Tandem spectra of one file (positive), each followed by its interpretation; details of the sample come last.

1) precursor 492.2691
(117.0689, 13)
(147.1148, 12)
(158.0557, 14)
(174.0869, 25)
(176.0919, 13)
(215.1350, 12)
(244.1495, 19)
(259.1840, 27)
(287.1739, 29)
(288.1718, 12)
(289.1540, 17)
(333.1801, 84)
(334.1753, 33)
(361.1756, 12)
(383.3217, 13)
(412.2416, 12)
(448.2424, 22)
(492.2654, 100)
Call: Fragments with one fitting formula: 117.0689 C9H9+. Retention time: 262 s.

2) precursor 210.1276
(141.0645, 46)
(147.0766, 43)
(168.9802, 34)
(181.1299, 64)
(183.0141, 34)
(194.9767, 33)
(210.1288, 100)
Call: Ion formula probably C15H16N+. Retention time: 72 s.

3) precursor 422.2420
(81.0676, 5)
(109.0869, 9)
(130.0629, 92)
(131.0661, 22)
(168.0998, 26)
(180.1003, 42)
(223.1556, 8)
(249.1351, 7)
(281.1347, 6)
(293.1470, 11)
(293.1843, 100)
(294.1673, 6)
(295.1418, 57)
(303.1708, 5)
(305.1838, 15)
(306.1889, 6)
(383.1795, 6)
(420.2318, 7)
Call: C25H32N3O3+; most likely C25H31N3O3 as [M+H]+. No structure assigned. This scan alone may not settle the call. Confidence 0.84. Retention time: 271 s.
Annotated peaks: 293.1843 = C16H25N2O3+; 295.1418 = C18H19N2O2+; 303.1708 = C17H23N2O3+; 305.1838 = C17H25N2O3+

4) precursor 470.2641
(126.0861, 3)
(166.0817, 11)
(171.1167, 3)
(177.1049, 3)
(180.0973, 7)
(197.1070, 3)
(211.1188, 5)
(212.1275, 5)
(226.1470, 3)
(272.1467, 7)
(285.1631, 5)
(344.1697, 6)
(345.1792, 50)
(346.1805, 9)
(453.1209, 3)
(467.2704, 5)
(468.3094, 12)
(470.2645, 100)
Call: Ion formula probably C26H36N3O5+. May be an in-source fragment. Confidence 0.51. Retention time: 211 s.
Annotated peaks: 166.0817 = C4H12N3O4+; 171.1167 = C13H15+; 180.0973 = C5H14N3O4+; 197.1070 = C13H13N2+; 212.1275 = C11H18NO3+; 345.1792 = C19H25N2O4+; 470.2645 = C26H36N3O5+ (precursor)

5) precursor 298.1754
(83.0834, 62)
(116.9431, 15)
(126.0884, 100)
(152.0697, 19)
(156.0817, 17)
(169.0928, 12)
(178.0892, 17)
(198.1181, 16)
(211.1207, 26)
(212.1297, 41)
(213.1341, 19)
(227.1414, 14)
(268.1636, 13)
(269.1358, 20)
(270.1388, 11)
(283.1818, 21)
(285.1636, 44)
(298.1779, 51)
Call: Losses from the precursor: CH2O to 268.1636. Retention time: 227 s.

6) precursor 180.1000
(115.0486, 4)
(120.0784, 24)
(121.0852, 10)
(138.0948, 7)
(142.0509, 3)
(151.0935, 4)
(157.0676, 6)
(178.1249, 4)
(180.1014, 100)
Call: Losses from the precursor: C2H4O2 to 120.0784. Fragments with one fitting formula: 121.0852 C5H13O3+. Retention time: 208 s.

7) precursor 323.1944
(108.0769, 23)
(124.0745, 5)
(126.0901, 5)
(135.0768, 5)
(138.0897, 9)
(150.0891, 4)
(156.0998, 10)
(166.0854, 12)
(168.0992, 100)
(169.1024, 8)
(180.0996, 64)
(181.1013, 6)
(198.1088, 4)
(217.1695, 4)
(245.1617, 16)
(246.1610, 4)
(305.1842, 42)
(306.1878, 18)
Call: Ion formula probably C17H27N2O4+. This ion alone may not settle the call. Much of the strong signal is not assigned to this ion. Retention time: 197 s.

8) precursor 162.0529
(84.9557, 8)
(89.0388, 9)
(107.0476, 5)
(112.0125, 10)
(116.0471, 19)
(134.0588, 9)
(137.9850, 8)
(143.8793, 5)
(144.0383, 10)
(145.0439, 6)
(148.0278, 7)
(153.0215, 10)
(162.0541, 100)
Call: Losses from the precursor: CO to 134.0588, CH2O2 to 116.0471. Retention time: 121 s.

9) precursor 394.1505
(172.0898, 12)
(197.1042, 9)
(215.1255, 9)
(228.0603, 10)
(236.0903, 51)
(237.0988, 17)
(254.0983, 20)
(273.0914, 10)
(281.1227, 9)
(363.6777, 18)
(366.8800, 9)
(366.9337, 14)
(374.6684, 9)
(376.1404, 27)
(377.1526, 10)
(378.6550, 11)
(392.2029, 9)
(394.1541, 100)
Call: Losses from the precursor: H2O to 376.1404. Retention time: 134 s.

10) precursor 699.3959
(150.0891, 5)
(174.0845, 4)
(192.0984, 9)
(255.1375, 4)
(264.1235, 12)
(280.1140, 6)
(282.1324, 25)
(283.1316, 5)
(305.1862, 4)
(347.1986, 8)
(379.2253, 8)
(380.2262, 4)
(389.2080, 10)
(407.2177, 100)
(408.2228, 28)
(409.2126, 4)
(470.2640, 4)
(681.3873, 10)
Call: Tentative formulas, best first: C37H55N4O9+ (94% of fragment height). Retention time: 260 s.

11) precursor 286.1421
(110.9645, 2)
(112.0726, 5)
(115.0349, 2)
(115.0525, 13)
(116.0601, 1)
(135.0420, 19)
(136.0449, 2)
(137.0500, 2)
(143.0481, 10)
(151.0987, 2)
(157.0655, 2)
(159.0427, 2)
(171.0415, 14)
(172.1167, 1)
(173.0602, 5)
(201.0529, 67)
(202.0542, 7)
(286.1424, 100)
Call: Ion formula C17H20NO3+; adduct and structure open. This scan alone may not settle the call. Retention time: 295 s.

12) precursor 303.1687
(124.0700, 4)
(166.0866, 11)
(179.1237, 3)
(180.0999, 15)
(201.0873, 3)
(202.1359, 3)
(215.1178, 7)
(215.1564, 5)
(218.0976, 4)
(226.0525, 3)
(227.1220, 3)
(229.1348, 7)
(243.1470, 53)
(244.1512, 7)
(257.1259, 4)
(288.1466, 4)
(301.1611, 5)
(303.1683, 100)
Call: Ion formula probably C17H23N2O3+. This scan alone may not settle the call. Retention time: 254 s.

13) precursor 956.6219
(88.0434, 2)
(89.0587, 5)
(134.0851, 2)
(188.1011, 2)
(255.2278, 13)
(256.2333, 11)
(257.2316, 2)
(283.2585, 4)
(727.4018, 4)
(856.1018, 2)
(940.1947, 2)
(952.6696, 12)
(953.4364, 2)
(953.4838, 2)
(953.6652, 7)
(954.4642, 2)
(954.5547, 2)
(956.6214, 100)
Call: Fragments with one fitting formula: 89.0587 C4H9O2+. Possible markers: 89.0587 (polyethylene glycol unit). Retention time: 404 s.

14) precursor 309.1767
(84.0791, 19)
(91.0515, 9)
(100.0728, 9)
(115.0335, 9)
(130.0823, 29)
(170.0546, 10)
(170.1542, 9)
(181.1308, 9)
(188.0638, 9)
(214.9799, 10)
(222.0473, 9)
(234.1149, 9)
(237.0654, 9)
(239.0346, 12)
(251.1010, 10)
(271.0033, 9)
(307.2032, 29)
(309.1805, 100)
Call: Fragments with one fitting formula: 170.1542 C10H20NO+. Retention time: 134 s.

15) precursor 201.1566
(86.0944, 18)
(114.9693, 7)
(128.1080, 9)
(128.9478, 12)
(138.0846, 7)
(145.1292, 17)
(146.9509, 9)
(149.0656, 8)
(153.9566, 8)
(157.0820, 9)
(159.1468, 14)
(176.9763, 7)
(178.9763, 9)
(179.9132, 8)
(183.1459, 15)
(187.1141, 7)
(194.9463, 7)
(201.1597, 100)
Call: Losses from the precursor: H2O to 183.1459, C2H2O to 159.1468. Retention time: 118 s.

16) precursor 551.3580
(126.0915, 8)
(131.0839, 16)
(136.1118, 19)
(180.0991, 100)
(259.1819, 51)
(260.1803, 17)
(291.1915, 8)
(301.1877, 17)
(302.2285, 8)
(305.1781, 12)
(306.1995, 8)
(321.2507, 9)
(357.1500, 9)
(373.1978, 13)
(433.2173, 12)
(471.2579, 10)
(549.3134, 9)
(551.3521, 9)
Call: Fragments with one fitting formula: 136.1118 C9H14N+, 126.0915 C7H12NO+. Retention time: 316 s.

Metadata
Organism or sample type: Homo sapiens
Mass spectrometer: maXis
Study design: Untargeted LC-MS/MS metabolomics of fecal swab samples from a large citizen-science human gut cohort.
Clinical group: unhealthy (not otherwise specified)
Material: feces
Extract: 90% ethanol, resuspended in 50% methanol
Dataset: AmericanGut3K dataset
